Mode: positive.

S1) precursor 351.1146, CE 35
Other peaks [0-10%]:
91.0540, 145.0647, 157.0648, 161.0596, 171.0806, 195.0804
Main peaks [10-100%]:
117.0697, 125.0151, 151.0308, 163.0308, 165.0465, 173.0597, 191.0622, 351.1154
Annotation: Tentative composition C22H20ClO2+. Another ion of the same compound would help confirm this. Observed at 44 s.
Peaks:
351.1154: C22H20ClO2+ (precursor)
195.0804: C14H11O+
191.0622: C12H12Cl+
173.0597: C11H9O2+
171.0806: C12H11O+
165.0465: C10H10Cl+
163.0308: C10H8Cl+
161.0596: C10H9O2+
157.0648: C11H9O+
151.0308: C9H8Cl+
145.0647: C10H9O+
125.0151: C7H6Cl+
117.0697: C9H9+
91.0540: C7H7+

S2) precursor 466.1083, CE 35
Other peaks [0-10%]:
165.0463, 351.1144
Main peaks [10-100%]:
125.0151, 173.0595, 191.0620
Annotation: Tentative composition C22H25ClNO6S+. Another ion of the same compound would help confirm this. Observed at 45 s.
Peaks:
191.0620: C12H12Cl+
173.0595: C11H9O2+
165.0463: C10H10Cl+
125.0151: C7H6Cl+

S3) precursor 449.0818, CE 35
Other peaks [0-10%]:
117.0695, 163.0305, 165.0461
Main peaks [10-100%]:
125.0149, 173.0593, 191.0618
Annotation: [M+H]+ of C22H21ClO6S; a weak lead is Cc1cc2oc(=O)cc(COC(=O)c3cc(S(C)(=O)=O)ccc3Cl)c2cc1C(C)C or something close to it. Observed at 44 s.
Peaks:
191.0618: C12H12Cl+
173.0593: C11H9O2+
165.0461: C10H10Cl+
163.0305: C10H8Cl+
125.0149: C7H6Cl+
117.0695: C9H9+

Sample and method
Organism: Homo sapiens
Mass spectrometer: Thermo Orbitrap Fusion Lumos Tribrid
Sample: method: HILIC positive; treatment: CD19 CAR T cell therapy; time: day 28 after CAR T infusion; material: bone marrow serum; clinical group: leukemia, short-term responder to CD19 CAR T therapy; outcome: Short term responders
Dataset: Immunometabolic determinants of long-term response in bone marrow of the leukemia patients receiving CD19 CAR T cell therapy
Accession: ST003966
